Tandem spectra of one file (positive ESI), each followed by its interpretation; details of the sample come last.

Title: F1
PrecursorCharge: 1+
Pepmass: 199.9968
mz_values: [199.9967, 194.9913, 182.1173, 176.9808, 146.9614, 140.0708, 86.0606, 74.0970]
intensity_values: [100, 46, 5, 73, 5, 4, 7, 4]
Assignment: Likely iron adduct ion: FeC2H9N4O2Na+. (p = 0.93). Observed at 54 s.

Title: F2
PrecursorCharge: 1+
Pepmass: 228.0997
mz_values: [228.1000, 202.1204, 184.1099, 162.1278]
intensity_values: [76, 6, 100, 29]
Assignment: C12H15NNaO2+; most likely C12H15NO2 as [M+Na]+. No structure assigned. This ion alone may not settle the call. (p = 0.78). Observed at 66 s.
Peak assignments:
  m/z 184.1099 C11H15NNa+
  m/z 228.1000 C12H15NNaO2+ precursor

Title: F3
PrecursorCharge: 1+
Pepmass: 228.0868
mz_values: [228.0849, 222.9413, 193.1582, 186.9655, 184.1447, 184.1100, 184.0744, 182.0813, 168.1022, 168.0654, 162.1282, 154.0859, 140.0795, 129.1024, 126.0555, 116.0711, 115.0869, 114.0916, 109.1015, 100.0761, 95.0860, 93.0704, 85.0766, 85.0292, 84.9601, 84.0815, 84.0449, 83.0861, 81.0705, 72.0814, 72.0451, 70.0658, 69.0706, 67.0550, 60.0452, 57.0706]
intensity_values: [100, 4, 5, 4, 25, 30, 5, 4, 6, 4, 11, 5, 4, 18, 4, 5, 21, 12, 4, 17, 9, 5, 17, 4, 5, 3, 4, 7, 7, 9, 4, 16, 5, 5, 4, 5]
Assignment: Tentative composition C10H14NO5+. This ion alone may not settle the call. (p = 0.86). Observed at 56 s.
Peak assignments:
  m/z 57.0706 C4H9+
  m/z 60.0452 C2H6NO+
  m/z 67.0550 C5H7+
  m/z 69.0706 C5H9+
  m/z 70.0658 C4H8N+
  m/z 72.0451 C3H6NO+
  m/z 72.0814 C4H10N+
  m/z 81.0705 C6H9+
  m/z 83.0861 C6H11+
  m/z 84.0449 C4H6NO+
  m/z 84.0815 C5H10N+
  m/z 85.0292 C4H5O2+
  m/z 93.0704 C7H9+
  m/z 95.0860 C7H11+
  m/z 100.0761 C5H10NO+
  m/z 109.1015 C8H13+
  m/z 114.0916 C6H12NO+
  m/z 116.0711 C5H10NO2+
  m/z 126.0555 C6H8NO2+
  m/z 154.0859 C8H12NO2+
  m/z 168.0654 C8H10NO3+
  m/z 182.0813 C9H12NO3+
  m/z 184.0744 C9H12O4+•
  m/z 228.0849 C10H14NO5+ precursor

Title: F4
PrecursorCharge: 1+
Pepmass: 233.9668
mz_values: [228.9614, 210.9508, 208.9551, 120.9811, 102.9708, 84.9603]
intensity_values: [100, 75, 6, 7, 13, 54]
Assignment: Reads as inorganic or metal-containing ion. (p = 0.80). Observed at 69 s.

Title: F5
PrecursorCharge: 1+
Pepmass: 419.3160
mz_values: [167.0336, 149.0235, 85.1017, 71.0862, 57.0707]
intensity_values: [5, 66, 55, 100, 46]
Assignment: C26H43O4+; most likely C26H42O4 as [M+H]+. No structure assigned. Likely class: Benzene and substituted derivatives. (p = 0.97). Observed at 54 s.
Ranked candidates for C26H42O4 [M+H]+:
  Diisononyl phthalate, CC(C)CCCCCCOC(=O)c1ccccc1C(=O)OCCCCCCC(C)C: 0.30
  Bis(3,5,5-trimethylhexyl) phthalate, CC(CCOC(=O)c1ccccc1C(=O)OCCC(C)CC(C)(C)C)CC(C)(C)C: 0.05
  bis(2,4-dimethylheptyl) benzene-1,2-dicarboxylate, CCCC(C)CC(C)COC(=O)c1ccccc1C(=O)OCC(C)CC(C)CCC: 0.03
  none of these: 0.62
Peak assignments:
  m/z 57.0707 C4H9+
  m/z 71.0862 C5H11+
  m/z 85.1017 C6H13+
  m/z 149.0235 C8H5O3+
  m/z 167.0336 C8H7O4+

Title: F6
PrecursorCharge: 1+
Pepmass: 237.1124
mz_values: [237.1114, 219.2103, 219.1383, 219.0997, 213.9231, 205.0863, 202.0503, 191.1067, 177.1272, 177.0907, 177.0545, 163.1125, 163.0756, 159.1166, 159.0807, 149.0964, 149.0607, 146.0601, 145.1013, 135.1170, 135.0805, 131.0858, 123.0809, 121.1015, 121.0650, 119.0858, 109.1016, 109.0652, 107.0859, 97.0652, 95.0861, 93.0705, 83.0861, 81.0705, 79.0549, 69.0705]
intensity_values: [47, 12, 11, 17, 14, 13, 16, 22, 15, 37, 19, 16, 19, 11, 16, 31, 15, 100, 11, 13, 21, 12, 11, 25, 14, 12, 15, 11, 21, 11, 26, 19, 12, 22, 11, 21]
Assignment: Ion formula C13H17O4+; adduct and structure open. (p = 0.98). Observed at 68 s.
Peak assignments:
  m/z 69.0705 C5H9+
  m/z 79.0549 C6H7+
  m/z 81.0705 C6H9+
  m/z 83.0861 C6H11+
  m/z 93.0705 C7H9+
  m/z 95.0861 C7H11+
  m/z 97.0652 C6H9O+
  m/z 107.0859 C8H11+
  m/z 109.0652 C7H9O+
  m/z 109.1016 C8H13+
  m/z 119.0858 C9H11+
  m/z 121.0650 C8H9O+
  m/z 121.1015 C9H13+
  m/z 123.0809 C8H11O+
  m/z 131.0858 C10H11+
  m/z 135.0805 C9H11O+
  m/z 135.1170 C10H15+
  m/z 145.1013 C11H13+
  m/z 149.0607 C9H9O2+
  m/z 149.0964 C10H13O+
  m/z 159.0807 C11H11O+
  m/z 159.1166 C12H15+
  m/z 163.0756 C10H11O2+
  m/z 163.1125 C11H15O+
  m/z 177.0545 C10H9O3+
  m/z 177.0907 C11H13O2+
  m/z 191.1067 C12H15O2+
  m/z 205.0863 C12H13O3+
  m/z 237.1114 C13H17O4+ precursor

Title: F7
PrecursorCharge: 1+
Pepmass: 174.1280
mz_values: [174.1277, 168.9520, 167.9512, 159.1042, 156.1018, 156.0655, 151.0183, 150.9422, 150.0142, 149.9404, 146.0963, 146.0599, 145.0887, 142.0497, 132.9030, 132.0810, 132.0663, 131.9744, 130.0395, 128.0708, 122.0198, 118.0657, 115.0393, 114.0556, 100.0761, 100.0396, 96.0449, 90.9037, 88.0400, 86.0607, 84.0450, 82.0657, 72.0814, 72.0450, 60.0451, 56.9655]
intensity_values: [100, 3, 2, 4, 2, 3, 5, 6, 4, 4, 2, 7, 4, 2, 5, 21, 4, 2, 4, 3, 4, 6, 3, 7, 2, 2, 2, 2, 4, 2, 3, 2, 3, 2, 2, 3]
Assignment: C12H16N+; most likely C12H15N as [M+H]+. No structure assigned. Observed at 64 s.

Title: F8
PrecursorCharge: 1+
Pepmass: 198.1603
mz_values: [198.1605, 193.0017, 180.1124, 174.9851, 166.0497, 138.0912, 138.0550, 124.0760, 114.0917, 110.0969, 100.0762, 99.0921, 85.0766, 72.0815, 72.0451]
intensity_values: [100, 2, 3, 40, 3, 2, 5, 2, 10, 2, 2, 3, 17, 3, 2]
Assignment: Ion formula C10H20N3O+; adduct and structure open. This scan alone may not settle the call. Observed at 61 s.

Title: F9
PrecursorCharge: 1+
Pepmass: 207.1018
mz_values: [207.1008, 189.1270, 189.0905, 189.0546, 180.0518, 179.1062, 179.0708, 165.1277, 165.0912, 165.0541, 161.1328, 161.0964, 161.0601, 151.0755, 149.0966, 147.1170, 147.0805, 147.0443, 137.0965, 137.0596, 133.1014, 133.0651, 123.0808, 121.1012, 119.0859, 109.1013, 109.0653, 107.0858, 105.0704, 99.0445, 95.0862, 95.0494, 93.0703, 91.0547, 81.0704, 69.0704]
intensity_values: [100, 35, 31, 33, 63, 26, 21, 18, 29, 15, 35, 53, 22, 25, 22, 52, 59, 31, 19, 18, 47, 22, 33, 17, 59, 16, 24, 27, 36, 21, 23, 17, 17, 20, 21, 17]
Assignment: Ion formula C12H15O3+; adduct and structure open. (p = 0.99). Observed at 78 s.
Peak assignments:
  m/z 69.0704 C5H9+
  m/z 81.0704 C6H9+
  m/z 91.0547 C7H7+
  m/z 93.0703 C7H9+
  m/z 95.0494 C6H7O+
  m/z 95.0862 C7H11+
  m/z 99.0445 C5H7O2+
  m/z 105.0704 C8H9+
  m/z 107.0858 C8H11+
  m/z 109.0653 C7H9O+
  m/z 109.1013 C8H13+
  m/z 119.0859 C9H11+
  m/z 121.1012 C9H13+
  m/z 123.0808 C8H11O+
  m/z 133.0651 C9H9O+
  m/z 133.1014 C10H13+
  m/z 137.0596 C8H9O2+
  m/z 137.0965 C9H13O+
  m/z 147.0443 C9H7O2+
  m/z 147.0805 C10H11O+
  m/z 149.0966 C10H13O+
  m/z 151.0755 C9H11O2+
  m/z 161.0601 C10H9O2+
  m/z 161.0964 C11H13O+
  m/z 165.0912 C10H13O2+
  m/z 179.0708 C10H11O3+
  m/z 179.1062 C11H15O2+
  m/z 207.1008 C12H15O3+ precursor

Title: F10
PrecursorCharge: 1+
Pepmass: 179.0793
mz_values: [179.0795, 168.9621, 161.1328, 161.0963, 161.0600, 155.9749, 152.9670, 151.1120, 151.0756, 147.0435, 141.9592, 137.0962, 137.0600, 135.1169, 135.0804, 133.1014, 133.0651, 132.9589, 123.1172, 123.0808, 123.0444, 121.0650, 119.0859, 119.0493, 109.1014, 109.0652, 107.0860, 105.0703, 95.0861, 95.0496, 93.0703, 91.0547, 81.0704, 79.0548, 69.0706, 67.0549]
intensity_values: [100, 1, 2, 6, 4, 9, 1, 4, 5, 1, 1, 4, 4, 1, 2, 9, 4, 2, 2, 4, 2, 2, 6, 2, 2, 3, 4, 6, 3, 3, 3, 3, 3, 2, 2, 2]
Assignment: Ion formula C7H12N2NaO2+; adduct and structure open. This ion alone may not settle the call. Observed at 65 s.

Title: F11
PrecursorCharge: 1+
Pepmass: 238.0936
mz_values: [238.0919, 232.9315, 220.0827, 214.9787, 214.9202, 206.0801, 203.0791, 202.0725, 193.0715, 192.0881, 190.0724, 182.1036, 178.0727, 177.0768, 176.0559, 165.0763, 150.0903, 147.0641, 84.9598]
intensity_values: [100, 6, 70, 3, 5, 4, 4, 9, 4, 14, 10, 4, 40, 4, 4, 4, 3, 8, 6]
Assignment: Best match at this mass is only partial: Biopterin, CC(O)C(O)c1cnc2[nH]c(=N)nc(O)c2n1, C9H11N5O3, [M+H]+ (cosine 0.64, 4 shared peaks). Formula: undetermined. Mass differences fit H2O to 220.0827, 2 H2O to 202.0725, CH2O2 to 192.0881, C2H4O2 to 178.0727. Low-mass fragments fit 165.0763 C6H13O5+. Observed at 58 s.

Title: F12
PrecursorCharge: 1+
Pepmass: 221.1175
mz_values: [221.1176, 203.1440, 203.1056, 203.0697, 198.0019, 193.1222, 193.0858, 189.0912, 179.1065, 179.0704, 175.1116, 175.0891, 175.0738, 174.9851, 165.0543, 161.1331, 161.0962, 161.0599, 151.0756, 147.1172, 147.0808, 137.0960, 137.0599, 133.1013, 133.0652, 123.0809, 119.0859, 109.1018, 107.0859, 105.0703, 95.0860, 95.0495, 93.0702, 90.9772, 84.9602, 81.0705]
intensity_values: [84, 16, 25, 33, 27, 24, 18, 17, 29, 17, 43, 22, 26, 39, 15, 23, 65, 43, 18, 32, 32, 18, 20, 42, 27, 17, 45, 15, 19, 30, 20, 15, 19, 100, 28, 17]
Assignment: Ion formula C13H17O3+; adduct and structure open. (p = 1.00). Observed at 75 s.
Peak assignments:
  m/z 81.0705 C6H9+
  m/z 93.0702 C7H9+
  m/z 95.0495 C6H7O+
  m/z 95.0860 C7H11+
  m/z 105.0703 C8H9+
  m/z 107.0859 C8H11+
  m/z 109.1018 C8H13+
  m/z 119.0859 C9H11+
  m/z 123.0809 C8H11O+
  m/z 133.0652 C9H9O+
  m/z 133.1013 C10H13+
  m/z 137.0599 C8H9O2+
  m/z 137.0960 C9H13O+
  m/z 147.0808 C10H11O+
  m/z 147.1172 C11H15+
  m/z 151.0756 C9H11O2+
  m/z 161.0599 C10H9O2+
  m/z 161.0962 C11H13O+
  m/z 165.0543 C9H9O3+
  m/z 175.1116 C12H15O+
  m/z 179.0704 C10H11O3+
  m/z 179.1065 C11H15O2+
  m/z 189.0912 C12H13O2+
  m/z 193.0858 C11H13O3+
  m/z 193.1222 C12H17O2+
  m/z 221.1176 C13H17O3+ precursor

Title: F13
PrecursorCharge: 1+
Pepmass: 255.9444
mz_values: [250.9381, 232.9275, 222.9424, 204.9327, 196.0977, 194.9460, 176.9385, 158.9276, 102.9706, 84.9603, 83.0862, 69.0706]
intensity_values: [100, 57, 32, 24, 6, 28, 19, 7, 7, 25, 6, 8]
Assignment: Reads as inorganic or metal-containing ion. (p = 0.80). Observed at 72 s.

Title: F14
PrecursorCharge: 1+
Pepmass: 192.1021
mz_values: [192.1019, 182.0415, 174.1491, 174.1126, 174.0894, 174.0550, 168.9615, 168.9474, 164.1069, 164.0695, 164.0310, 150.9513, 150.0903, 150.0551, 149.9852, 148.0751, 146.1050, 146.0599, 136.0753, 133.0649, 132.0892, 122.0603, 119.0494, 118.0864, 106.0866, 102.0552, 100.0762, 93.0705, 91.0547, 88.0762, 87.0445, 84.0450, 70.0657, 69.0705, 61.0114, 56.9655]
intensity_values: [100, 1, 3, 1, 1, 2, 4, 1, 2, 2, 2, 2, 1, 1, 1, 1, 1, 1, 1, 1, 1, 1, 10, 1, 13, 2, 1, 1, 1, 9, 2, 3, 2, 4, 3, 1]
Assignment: Tentative composition C11H14NO2+. (p = 0.86). Observed at 53 s.
Peak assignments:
  m/z 69.0705 C5H9+
  m/z 70.0657 C4H8N+
  m/z 84.0450 C4H6NO+
  m/z 87.0445 C4H7O2+
  m/z 88.0762 C4H10NO+
  m/z 91.0547 C7H7+
  m/z 93.0705 C7H9+
  m/z 100.0762 C5H10NO+
  m/z 102.0552 C4H8NO2+
  m/z 119.0494 C8H7O+
  m/z 122.0603 C7H8NO+
  m/z 133.0649 C9H9O+
  m/z 136.0753 C8H10NO+
  m/z 146.0599 C9H8NO+
  m/z 148.0751 C9H10NO+
  m/z 150.0551 C8H8NO2+
  m/z 164.1069 C10H14NO+
  m/z 192.1019 C11H14NO2+ precursor

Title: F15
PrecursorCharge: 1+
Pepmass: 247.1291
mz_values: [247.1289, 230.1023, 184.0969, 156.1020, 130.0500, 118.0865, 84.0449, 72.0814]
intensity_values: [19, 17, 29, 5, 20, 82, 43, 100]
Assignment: [M+H]+ of C10H18N2O5, probably gamma-glutamylvaline, CC(C)C(NC(=O)CCC(N)C(=O)O)C(=O)O. Likely class: Carboxylic acids and derivatives. (p = 0.71). Observed at 78 s.
Ranked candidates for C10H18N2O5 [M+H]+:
  gamma-glutamylvaline, CC(C)C(NC(=O)CCC(N)C(=O)O)C(=O)O: 0.71
  2-amino-5-[[(1S)-1-carboxybutyl]amino]-5-oxopentanoic acid, CCCC(NC(=O)CCC(N)C(=O)O)C(=O)O: 0.04
  none of these: 0.25
Peak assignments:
  m/z 72.0814 C4H10N+ valine immonium
  m/z 84.0449 C4H6NO+
  m/z 118.0865 C5H12NO2+ from *NC(C(=O)O)C(C)C
  m/z 130.0500 C5H8NO3+ from *C(=O)CCC(N)C(=O)O
  m/z 156.1020 C8H14NO2+
  m/z 184.0969 C9H14NO3+
  m/z 230.1023 C10H16NO5+
  m/z 247.1289 C10H19N2O5+ precursor

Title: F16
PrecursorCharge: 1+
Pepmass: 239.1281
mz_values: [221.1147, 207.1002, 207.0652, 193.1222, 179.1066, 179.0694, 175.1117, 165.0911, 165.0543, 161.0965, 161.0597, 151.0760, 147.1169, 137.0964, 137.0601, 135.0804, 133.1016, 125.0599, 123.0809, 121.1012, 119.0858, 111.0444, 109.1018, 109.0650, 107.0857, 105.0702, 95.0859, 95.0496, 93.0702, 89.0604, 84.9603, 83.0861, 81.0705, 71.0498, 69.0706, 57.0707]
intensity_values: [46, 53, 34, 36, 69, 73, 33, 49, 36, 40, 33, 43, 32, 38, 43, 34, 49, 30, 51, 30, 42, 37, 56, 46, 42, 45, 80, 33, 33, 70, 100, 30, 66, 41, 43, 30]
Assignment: C13H19O4+; most likely C13H18O4 as [M+H]+. No structure assigned. (p = 0.89). Observed at 75 s.
Peak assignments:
  m/z 57.0707 C4H9+
  m/z 69.0706 C5H9+
  m/z 71.0498 C4H7O+
  m/z 81.0705 C6H9+
  m/z 83.0861 C6H11+
  m/z 89.0604 C4H9O2+
  m/z 93.0702 C7H9+
  m/z 95.0496 C6H7O+
  m/z 95.0859 C7H11+
  m/z 105.0702 C8H9+
  m/z 107.0857 C8H11+
  m/z 109.0650 C7H9O+
  m/z 109.1018 C8H13+
  m/z 111.0444 C6H7O2+
  m/z 119.0858 C9H11+
  m/z 121.1012 C9H13+
  m/z 123.0809 C8H11O+
  m/z 125.0599 C7H9O2+
  m/z 133.1016 C10H13+
  m/z 135.0804 C9H11O+
  m/z 137.0601 C8H9O2+
  m/z 137.0964 C9H13O+
  m/z 147.1169 C11H15+
  m/z 151.0760 C9H11O2+
  m/z 161.0597 C10H9O2+
  m/z 161.0965 C11H13O+
  m/z 165.0543 C9H9O3+
  m/z 165.0911 C10H13O2+
  m/z 175.1117 C12H15O+
  m/z 179.1066 C11H15O2+
  m/z 193.1222 C12H17O2+

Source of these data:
Source given for the study: environmental samples
Run details: extract: PPL solid-phase extraction; material: algae extract; method: laboratory 7
Dataset: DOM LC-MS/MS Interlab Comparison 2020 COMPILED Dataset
